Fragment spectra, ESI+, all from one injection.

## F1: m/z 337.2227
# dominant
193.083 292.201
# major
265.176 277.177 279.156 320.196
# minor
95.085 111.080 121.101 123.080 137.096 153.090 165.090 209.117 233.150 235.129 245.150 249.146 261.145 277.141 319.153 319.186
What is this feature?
Neutral losses: NH3 to 320.196, CH3NO to 292.201. Small ions: 121.101 C9H13+, 95.085 C7H11+. Formula: undetermined. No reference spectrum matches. tR 5.4 min.

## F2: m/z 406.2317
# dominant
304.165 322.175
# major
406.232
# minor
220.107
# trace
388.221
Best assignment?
Formula candidates: C21H32N3O5+, score 0.67. Top candidate: [M+H]+ of C21H31N3O5. If C21H32N3O5+: main product ions: 322.175 C16H24N3O4+, 304.165 C16H22N3O3+, 220.107 C11H14N3O2+. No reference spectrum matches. tR 4.9 min.

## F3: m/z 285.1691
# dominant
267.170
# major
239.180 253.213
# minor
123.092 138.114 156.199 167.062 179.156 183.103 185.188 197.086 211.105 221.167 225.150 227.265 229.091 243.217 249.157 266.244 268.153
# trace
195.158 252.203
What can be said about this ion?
Ion formula probably C15H25O5+. This scan alone may not settle the call. Much of the strong signal is not assigned to this ion. tR 4.7 min.

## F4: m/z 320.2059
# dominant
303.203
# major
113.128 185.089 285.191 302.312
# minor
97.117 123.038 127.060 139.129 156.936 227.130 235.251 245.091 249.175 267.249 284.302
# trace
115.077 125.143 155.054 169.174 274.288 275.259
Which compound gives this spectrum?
Ion formula C15H30NO6+; adduct and structure open. This scan alone may not settle the call. tR 4.3 min.

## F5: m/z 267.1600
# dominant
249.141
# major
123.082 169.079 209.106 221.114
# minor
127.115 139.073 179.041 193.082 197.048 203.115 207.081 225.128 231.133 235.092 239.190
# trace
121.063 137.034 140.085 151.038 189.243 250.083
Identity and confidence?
Ion formula C15H23O4+; adduct and structure open. This scan alone may not settle the call. Much of the strong signal is not assigned to this ion. tR 5.1 min.

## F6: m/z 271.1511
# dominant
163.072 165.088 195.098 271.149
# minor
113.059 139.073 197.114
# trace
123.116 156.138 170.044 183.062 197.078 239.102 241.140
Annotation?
Formula: undetermined. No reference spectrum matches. tR 4.3 min.

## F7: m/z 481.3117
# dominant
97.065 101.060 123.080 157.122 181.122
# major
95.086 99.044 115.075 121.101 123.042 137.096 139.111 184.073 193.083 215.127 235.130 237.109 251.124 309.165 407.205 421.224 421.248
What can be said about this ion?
Small ions: 137.096 C9H13O+, 121.101 C9H13+, 115.075 C6H11O2+, 95.086 C7H11+. Formula: undetermined. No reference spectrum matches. tR 5.2 min.

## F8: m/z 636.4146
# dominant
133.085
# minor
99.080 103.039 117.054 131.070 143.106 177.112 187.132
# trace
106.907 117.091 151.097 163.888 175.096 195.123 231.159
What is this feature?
Ion formula probably C28H62NO14+. tR 4.0 min.
Peaks: 231.159 C12H23O4+; 187.132 C10H19O3+; 177.112 C8H17O4+; 143.106 C8H15O2+; 133.085 C6H13O3+; 131.070 C6H11O3+; 117.054 C5H9O3+; 103.039 C4H7O3+; 99.080 C6H11O+
Ranked candidates for C28H58O14 [M+NH4]+: 0.08 OCCOCCOCCOCCOCCOCCOCCCCOCCOCCOCCOCCOCCOCCO (in silico); 0.03 OCCOCCOCCOCCOCCOCCCCOCCOCCOCCOCCOCCOCCOCCO (in silico); 0.89 something else

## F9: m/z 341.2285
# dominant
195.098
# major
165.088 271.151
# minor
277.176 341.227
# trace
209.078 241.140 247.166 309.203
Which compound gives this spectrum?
Formula: undetermined. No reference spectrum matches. tR 4.2 min.

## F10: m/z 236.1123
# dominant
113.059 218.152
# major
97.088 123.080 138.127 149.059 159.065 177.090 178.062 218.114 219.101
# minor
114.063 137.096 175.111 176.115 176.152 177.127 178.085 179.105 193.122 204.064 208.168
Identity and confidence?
Ion formula probably C9H18NO6+. This scan alone may not settle the call. tR 4.8 min.

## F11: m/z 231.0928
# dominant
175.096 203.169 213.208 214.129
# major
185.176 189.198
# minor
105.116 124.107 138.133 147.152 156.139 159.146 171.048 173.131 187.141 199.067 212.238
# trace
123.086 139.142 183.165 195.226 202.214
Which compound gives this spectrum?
Neutral losses: CH4O to 199.067. Formula: undetermined. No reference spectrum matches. tR 5.3 min.

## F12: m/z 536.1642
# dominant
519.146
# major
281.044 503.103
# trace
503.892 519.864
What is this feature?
Reads as siloxane background ion. This scan alone may not settle the call. tR 4.6 min.

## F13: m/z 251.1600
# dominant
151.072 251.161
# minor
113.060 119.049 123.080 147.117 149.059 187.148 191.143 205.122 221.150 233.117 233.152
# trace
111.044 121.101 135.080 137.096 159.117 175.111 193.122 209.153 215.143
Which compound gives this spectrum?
Formula: undetermined. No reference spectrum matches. tR 5.3 min.

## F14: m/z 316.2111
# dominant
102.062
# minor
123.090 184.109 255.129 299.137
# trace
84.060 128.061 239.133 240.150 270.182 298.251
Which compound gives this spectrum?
Ion formula C16H30NO5+; adduct and structure open. This scan alone may not settle the call. Much of the strong signal is not assigned to this ion. tR 4.5 min.

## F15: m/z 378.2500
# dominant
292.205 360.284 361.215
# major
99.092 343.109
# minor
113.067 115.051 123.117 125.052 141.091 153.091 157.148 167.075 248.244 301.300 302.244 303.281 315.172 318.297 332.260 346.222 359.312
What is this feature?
Small ions: 141.091 C8H13O2+, 123.117 C9H15+, 99.092 C5H11N2+. Formula: undetermined. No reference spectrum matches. tR 5.5 min.

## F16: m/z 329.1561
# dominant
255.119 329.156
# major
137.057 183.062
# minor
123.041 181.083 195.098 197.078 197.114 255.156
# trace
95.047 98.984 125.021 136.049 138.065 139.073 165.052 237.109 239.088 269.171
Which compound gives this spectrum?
Neutral losses: C2H2O3 to 255.156, C5H8O4 to 197.114. Formula candidates: C14H26NaO7+, score 0.11. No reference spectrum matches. tR 4.3 min.

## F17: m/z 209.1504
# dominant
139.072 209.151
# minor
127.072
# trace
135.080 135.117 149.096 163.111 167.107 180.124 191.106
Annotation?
Formula candidates: C11H22NaO2+, score 0.13. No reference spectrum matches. tR 4.4 min.

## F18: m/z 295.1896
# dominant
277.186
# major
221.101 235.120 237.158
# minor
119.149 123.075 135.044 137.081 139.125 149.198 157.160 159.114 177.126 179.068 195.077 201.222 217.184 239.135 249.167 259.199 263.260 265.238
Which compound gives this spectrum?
Ion formula probably C17H27O4+. This scan alone may not settle the call. Much of the strong signal is not assigned to this ion. tR 4.6 min.

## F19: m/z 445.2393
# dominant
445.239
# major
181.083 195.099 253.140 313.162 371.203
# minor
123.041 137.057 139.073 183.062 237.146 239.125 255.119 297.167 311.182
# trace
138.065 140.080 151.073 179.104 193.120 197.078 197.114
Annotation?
Ion formula probably C20H38NaO9+. tR 4.3 min.
Peaks: 445.239 C20H38NaO9+ (precursor); 371.203 C17H32NaO7+ (C3H6O2 lost); 313.162 C14H26NaO6+; 311.182 C15H28NaO5+; 297.167 C14H26NaO5+; 255.119 C11H20NaO5+; 253.140 C12H22NaO4+; 239.125 C11H20NaO4+; 237.146 C12H22NaO3+; 197.114 C9H18NaO3+; 197.078 C8H14NaO4+; 195.099 C9H16NaO3+; 193.120 C10H18NaO2+; 183.062 C7H12NaO4+; 181.083 C8H14NaO3+; 179.104 C9H16NaO2+; 151.073 C7H12NaO2+; 139.073 C6H12NaO2+; 137.057 C6H10NaO2+; 123.041 C5H8NaO2+

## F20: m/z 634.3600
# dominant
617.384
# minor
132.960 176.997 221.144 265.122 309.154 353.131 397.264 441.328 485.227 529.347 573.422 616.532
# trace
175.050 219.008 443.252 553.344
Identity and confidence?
Ion formula C27H56NO15+; adduct and structure open. This scan alone may not settle the call. Much of the strong signal is not assigned to this ion. tR 4.5 min.

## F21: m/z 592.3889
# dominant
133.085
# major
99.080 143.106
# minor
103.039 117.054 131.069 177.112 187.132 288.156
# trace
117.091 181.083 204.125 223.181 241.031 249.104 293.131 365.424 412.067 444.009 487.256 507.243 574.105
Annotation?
Ion formula probably C26H58NO13+. tR 4.0 min.
Peaks: 187.132 C10H19O3+; 177.112 C8H17O4+; 143.106 C8H15O2+; 133.085 C6H13O3+; 131.069 C6H11O3+; 117.054 C5H9O3+; 103.039 C4H7O3+; 99.080 C6H11O+
Ranked candidates for C26H54O13 [M+NH4]+: 0.15 OCCOCCOCCOCCOCCOCCCCOCCOCCOCCOCCOCCOCCO; 0.85 something else

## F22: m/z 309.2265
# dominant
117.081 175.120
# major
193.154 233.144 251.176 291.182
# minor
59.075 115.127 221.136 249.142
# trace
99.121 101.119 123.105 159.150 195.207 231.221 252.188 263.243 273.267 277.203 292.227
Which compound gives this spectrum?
Ion formula probably C15H33O6+. This scan alone may not settle the call. Much of the strong signal is not assigned to this ion. tR 4.7 min.

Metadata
Organism or sample type: Homo sapiens
Instrument: LTQ Orbitrap Velos
Time: 48 h
Treatment: icMERS-CoV infection
Method: lipidomics LC-MS/MS, HSST3 column, positive mode
Material: primary lung fibroblasts
Title: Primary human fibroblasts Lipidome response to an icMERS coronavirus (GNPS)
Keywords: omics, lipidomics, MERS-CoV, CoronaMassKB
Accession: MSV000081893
